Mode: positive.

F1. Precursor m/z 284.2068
89.0602 60 C4H9O2+ (C8H21NO4 lost)
90.0642 4
95.0866 4 C7H11+ (C5H19NO6 lost)
102.9272 3
133.0861 49 C6H13O3+ (C6H17NO3 lost)
149.0628 4
151.0979 6 C6H15O4+ (C6H15NO2 lost)
168.8804 5
177.1136 6
179.1820 4
202.1107 3
203.1313 4
239.1485 100
240.1550 8
Result: Composition C12H30NO6+; not identified further. Class: Organooxygen compounds. RT = 1.0 min

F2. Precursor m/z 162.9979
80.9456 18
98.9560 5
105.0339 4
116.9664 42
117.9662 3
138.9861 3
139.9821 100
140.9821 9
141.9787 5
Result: Likely inorganic or metal-containing ion. RT = 1.5 min

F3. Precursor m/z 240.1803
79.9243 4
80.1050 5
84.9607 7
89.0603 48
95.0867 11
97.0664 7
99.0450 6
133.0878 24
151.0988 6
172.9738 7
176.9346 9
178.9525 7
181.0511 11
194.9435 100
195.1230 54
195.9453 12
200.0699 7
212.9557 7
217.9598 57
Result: C10H26NO5+; most likely C10H22O5 as [M+NH4]+. No structure assigned. Much of the strong signal is not assigned to this ion. RT = 1.2 min

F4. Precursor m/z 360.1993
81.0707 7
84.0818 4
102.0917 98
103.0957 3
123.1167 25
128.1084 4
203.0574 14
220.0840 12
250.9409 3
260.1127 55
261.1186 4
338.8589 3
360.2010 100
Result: By mass alone: 123.1167 C9H15+, 102.0917 C5H12NO+, 81.0707 C6H9+. RT = 1.0 min

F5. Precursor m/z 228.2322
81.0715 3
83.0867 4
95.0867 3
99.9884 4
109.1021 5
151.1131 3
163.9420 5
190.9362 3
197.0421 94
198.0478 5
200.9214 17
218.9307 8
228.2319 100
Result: Likely inorganic or metal-containing ion. This scan alone may not settle the call. RT = 1.5 min

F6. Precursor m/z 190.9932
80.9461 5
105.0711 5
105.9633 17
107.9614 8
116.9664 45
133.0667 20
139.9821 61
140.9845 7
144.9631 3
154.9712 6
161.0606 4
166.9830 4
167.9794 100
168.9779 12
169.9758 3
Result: Likely inorganic or metal-containing ion. RT = 1.1 min

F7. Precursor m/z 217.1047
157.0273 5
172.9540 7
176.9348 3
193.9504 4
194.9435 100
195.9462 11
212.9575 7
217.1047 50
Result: Likely inorganic or metal-containing ion. RT = 1.3 min

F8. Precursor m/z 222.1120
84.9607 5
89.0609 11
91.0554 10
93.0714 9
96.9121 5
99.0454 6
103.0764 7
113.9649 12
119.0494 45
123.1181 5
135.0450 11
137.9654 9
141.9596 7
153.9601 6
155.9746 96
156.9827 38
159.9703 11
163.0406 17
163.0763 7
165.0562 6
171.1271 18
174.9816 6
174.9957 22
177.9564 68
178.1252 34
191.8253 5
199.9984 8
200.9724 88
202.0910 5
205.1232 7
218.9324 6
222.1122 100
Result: Composition C12H16NO3+; not identified further. This scan alone may not settle the call. Much of the strong signal is not assigned to this ion. RT = 1.2 min

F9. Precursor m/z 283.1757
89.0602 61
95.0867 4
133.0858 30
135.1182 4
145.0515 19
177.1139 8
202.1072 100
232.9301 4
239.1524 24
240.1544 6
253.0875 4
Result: Composition C12H27O7+; not identified further. This scan alone may not settle the call. Much of the strong signal is not assigned to this ion. RT = 1.5 min

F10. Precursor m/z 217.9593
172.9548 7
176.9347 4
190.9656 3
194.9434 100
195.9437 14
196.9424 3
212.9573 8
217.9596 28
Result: Likely inorganic or metal-containing ion. RT = 1.5 min

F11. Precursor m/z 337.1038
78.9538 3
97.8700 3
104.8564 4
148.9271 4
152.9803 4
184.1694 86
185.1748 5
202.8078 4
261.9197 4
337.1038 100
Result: Tentative composition C18H18NaO5+. Another ion of the same compound would help confirm this. RT = 1.0 min

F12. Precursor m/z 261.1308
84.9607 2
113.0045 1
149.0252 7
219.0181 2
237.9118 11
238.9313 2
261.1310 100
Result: Composition C10H22NaO6+; not identified further. Another ion of the same compound would help confirm this. RT = 1.1 min

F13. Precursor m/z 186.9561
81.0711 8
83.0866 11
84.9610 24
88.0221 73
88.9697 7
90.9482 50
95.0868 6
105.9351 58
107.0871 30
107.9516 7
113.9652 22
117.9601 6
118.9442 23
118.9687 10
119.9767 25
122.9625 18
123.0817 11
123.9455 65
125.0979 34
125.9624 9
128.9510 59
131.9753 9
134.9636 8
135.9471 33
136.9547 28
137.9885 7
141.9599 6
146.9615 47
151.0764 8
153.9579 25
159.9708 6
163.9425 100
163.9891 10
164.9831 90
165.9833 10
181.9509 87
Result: Likely inorganic or metal-containing ion. RT = 1.4 min

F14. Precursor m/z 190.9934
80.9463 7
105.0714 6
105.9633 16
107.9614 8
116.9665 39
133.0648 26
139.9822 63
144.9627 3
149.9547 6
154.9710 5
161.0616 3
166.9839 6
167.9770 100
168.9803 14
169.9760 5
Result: Likely inorganic or metal-containing ion. RT = 1.5 min

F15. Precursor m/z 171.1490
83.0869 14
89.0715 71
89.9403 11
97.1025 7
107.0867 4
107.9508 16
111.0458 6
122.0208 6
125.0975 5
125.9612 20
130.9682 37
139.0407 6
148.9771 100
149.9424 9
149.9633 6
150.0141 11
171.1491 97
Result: Tentative composition C9H19N2O+. This scan alone may not settle the call. Much of the strong signal is not assigned to this ion. RT = 1.2 min

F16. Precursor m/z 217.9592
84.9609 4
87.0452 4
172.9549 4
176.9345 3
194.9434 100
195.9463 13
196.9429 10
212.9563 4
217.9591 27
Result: Likely inorganic or metal-containing ion. RT = 1.1 min

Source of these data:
Listed for the study as a whole: Homo sapiens, environmental samples
Acquired on: Orbitrap (Q-Exactive)
Study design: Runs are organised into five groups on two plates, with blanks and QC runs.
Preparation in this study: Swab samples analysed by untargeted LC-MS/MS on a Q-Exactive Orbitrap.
Sample metadata: material: swab
